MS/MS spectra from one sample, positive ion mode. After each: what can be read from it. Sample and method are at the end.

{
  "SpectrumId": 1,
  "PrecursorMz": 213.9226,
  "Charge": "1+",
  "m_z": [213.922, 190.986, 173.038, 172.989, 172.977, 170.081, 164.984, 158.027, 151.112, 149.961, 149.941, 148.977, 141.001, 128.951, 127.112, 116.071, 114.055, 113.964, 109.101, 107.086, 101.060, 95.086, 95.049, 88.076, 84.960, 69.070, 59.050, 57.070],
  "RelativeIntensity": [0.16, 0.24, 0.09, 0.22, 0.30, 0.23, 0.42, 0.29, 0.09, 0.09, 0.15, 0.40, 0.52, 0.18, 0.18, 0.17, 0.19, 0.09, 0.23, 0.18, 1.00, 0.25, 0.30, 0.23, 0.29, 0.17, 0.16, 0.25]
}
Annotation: Reads as inorganic or metal-containing ion. This scan alone may not settle the call. Estimated probability 0.78. It comes off at 0.5 min.

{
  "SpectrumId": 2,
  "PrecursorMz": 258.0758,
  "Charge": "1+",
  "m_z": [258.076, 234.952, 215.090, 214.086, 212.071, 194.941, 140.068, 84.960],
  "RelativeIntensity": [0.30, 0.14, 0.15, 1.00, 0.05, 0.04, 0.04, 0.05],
  "assignment": ["C14H12NO4+ precursor", "", "", "C13H12NO2+", "C13H10NO2+", "", "", ""]
}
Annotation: Ion formula probably C14H12NO4+. Estimated probability 0.80. It comes off at 0.4 min.

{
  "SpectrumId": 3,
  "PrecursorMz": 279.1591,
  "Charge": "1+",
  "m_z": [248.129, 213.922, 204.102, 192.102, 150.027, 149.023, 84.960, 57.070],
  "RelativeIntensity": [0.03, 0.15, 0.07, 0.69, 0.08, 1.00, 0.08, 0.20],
  "assignment": ["", "", "", "", "", "C8H5O3+", "", "C4H9+"]
}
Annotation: Ion formula probably C16H23O4+. This scan alone may not settle the call. Estimated probability 0.76. It comes off at 0.4 min.

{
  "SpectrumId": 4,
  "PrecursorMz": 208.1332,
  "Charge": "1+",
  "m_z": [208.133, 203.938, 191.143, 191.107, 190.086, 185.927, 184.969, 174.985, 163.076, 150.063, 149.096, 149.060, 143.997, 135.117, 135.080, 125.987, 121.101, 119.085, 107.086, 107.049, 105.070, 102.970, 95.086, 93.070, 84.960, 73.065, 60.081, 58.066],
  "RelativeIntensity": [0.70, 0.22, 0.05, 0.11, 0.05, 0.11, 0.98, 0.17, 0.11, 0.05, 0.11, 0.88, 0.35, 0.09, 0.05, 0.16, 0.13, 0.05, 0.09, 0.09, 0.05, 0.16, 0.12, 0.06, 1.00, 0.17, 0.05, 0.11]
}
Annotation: Ion formula probably C12H18NO2+. The call may need more than this one scan. Much of the strong signal is not assigned to this ion. It comes off at 0.5 min.

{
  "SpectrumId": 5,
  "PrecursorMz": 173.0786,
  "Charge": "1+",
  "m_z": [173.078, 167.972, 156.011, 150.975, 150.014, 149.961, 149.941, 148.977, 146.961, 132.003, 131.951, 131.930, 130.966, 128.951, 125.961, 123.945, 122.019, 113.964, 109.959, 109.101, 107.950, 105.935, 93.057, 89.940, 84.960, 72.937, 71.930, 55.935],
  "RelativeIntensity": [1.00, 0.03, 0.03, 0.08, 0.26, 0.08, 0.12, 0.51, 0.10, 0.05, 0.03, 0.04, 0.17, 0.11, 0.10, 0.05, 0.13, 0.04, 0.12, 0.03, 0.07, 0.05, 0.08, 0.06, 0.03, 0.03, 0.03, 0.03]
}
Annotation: Ion formula probably C6H14NaO4+. The call may need more than this one scan. Much of the strong signal is not assigned to this ion. It comes off at 0.4 min.

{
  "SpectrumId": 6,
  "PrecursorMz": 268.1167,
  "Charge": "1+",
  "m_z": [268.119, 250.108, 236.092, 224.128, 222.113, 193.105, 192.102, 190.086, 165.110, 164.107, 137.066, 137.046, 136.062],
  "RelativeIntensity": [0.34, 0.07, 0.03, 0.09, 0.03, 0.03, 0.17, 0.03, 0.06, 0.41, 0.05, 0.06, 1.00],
  "assignment": ["C13H18NO5+ precursor", "C13H16NO4+", "", "C12H18NO3+", "", "", "C11H14NO2+", "", "", "C10H14NO+", "", "", "C4H10NO4+"]
}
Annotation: Ion formula C13H18NO5+; adduct and structure open. This scan alone may not settle the call. Estimated probability 0.93. It comes off at 0.4 min.
Possible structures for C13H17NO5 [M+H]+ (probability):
  dimethyl 2-[4-(dimethylamino)phenyl]-2-hydroxypropanedioate, COC(=O)C(O)(C(=O)OC)c1ccc(N(C)C)cc1, p=0.08
  COC(=O)C(C)(Cc1cc(OC)cc(C)n1)C(=O)O, p=0.03
  not listed, p=0.89

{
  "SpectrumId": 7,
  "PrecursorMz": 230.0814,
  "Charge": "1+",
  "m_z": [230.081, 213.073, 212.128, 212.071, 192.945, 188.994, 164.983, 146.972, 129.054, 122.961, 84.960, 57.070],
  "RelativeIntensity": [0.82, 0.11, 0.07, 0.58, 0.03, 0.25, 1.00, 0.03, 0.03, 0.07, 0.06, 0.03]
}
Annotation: Ion formula C13H12NO3+; adduct and structure open. This scan alone may not settle the call. It comes off at 0.4 min.

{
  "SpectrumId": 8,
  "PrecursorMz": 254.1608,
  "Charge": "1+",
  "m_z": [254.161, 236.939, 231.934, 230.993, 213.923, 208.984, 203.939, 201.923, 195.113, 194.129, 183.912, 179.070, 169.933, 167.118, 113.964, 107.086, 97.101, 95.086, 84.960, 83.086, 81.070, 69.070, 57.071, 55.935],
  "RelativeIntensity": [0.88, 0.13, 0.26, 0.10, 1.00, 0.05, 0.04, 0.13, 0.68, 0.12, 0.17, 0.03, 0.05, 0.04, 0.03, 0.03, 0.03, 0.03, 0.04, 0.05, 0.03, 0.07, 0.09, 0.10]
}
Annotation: Ion formula probably C11H20N5O2+. Much of the strong signal is not assigned to this ion. It comes off at 0.5 min.

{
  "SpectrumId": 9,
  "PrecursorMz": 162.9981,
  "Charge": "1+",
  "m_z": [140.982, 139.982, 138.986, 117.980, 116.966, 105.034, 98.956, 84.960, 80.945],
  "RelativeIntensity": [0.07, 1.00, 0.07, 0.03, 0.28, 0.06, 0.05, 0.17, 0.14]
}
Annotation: Reads as inorganic or metal-containing ion. Estimated probability 0.80. It comes off at 0.5 min.

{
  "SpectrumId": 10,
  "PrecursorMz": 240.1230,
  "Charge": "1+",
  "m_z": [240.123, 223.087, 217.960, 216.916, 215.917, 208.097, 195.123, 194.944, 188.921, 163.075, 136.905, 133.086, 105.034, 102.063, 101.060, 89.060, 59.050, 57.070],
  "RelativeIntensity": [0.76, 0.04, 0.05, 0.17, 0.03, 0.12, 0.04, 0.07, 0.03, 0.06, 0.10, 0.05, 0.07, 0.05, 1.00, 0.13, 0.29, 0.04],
  "assignment": ["C12H18NO4+ precursor", "", "", "", "", "C11H14NO3+", "", "", "", "C10H11O2+", "", "C6H13O3+", "C7H5O+", "", "C5H9O2+", "C4H9O2+", "C3H7O+", ""]
}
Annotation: Ion formula probably C12H18NO4+. Estimated probability 0.61. It comes off at 0.4 min.

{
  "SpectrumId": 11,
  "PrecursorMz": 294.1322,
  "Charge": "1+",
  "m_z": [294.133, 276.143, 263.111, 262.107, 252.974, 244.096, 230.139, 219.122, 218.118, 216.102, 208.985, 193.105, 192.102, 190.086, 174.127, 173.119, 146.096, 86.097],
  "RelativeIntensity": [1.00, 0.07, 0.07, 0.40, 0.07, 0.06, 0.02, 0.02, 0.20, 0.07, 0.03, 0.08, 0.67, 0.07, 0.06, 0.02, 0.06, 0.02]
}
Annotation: Losses from the precursor: CH4O to 262.107. Ranked ion formulas (unconfirmed): C15H20NO5+ 0.64. The first would be C15H19NO5 as [M+H]+. Under C15H20NO5+: fragment formulas: 262.107 C14H16NO4+, 244.096 C14H14NO3+, 218.118 C13H16NO2+, 216.102 C13H14NO2+, 192.102 C11H14NO2+, 190.086 C11H12NO2+, 174.127 C12H16N+, 146.096 C10H12N+. It comes off at 0.4 min.

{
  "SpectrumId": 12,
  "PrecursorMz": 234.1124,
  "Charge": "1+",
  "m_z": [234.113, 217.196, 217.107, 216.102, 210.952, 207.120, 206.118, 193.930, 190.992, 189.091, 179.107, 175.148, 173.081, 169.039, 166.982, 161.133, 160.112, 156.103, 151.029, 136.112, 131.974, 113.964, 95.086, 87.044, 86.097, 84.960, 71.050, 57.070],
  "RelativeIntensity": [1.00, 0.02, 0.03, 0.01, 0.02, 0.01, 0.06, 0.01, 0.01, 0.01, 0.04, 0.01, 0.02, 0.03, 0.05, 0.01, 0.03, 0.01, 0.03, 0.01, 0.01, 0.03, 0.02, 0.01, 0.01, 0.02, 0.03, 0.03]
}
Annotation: Likely formula C13H15NO3 ([M+H]+, ion C13H16NO3+). It comes off at 0.4 min.

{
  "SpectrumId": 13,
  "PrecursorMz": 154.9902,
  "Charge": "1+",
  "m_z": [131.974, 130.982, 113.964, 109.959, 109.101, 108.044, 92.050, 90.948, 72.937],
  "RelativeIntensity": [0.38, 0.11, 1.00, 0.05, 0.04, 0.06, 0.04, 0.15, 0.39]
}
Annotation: Reads as inorganic or metal-containing ion. Estimated probability 0.80. It comes off at 0.5 min.

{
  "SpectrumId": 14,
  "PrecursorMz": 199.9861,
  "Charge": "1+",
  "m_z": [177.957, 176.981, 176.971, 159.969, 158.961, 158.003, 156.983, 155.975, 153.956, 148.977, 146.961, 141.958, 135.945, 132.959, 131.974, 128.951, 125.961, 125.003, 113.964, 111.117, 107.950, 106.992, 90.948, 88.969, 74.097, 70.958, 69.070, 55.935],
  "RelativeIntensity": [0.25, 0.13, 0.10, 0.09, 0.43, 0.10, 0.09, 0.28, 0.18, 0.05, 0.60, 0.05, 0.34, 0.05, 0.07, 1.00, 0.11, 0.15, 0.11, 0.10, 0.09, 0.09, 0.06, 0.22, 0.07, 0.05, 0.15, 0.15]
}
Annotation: Reads as inorganic or metal-containing ion. Estimated probability 0.80. It comes off at 0.5 min.

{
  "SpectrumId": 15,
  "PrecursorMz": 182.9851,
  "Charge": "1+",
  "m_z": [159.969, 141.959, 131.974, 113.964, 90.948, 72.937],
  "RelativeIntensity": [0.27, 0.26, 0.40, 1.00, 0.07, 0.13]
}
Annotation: Reads as inorganic or metal-containing ion. Estimated probability 0.80. It comes off at 0.4 min.

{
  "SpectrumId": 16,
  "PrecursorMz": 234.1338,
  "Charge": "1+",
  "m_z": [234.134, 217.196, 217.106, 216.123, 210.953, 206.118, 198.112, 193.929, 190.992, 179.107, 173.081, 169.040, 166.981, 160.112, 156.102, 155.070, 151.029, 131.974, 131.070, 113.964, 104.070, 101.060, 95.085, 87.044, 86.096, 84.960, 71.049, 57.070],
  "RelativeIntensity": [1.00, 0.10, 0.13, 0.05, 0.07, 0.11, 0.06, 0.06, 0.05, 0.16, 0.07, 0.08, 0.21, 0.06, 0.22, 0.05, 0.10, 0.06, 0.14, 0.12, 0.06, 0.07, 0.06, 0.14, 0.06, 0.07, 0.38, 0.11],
  "assignment": ["C10H20NO5+ precursor", "", "C10H17O5+", "C10H18NO4+", "", "", "C10H16NO3+", "", "", "", "C8H13O4+", "", "", "", "C8H14NO2+", "C8H11O3+", "", "", "C6H11O3+", "", "C4H10NO2+", "C5H9O2+", "C7H11+", "C4H7O2+", "C5H12N+", "", "C4H7O+", "C4H9+"]
}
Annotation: Likely formula C10H19NO5 ([M+H]+, ion C10H20NO5+). Estimated probability 0.75. It comes off at 0.4 min.

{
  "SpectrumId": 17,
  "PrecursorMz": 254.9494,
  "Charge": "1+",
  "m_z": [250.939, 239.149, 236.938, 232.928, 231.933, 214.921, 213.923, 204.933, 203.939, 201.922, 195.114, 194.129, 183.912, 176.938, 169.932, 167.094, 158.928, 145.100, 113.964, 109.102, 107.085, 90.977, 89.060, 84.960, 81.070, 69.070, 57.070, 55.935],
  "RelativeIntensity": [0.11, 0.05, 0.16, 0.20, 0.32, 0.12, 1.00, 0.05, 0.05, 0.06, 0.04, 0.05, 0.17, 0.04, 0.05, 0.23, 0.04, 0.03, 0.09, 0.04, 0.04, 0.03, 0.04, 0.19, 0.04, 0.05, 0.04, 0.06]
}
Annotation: Reads as inorganic or metal-containing ion. Estimated probability 0.80. It comes off at 0.4 min.

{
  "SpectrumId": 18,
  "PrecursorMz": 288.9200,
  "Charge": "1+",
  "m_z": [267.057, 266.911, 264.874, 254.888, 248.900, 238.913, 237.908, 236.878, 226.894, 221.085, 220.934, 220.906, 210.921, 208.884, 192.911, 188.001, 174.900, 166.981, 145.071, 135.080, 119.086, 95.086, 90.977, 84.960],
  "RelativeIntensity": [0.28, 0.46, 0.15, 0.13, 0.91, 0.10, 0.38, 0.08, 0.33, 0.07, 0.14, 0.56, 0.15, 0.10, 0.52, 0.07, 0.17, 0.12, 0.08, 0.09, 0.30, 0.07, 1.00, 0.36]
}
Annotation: Reads as inorganic or metal-containing ion. Estimated probability 0.80. It comes off at 0.5 min.

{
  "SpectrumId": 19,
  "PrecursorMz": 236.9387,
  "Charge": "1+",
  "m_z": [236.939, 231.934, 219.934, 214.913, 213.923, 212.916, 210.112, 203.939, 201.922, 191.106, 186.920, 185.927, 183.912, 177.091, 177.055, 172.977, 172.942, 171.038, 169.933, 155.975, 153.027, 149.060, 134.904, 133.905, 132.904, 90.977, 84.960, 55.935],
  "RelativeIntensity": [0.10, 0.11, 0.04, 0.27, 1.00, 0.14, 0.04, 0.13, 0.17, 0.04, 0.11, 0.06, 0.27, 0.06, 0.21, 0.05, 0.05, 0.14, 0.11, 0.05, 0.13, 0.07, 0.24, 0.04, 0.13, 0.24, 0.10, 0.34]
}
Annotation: Reads as inorganic or metal-containing ion. Estimated probability 0.80. It comes off at 0.5 min.

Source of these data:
Instrument: Q Exactive
Run details: material: sulfa drug standard mix (sulfamethazine, sulfamethizole, sulfachloropyridazine, amitriptyline, coumarin 314); run type: standard
Title: ONR RatStudy
Tags: Sleep Deprivation
Repository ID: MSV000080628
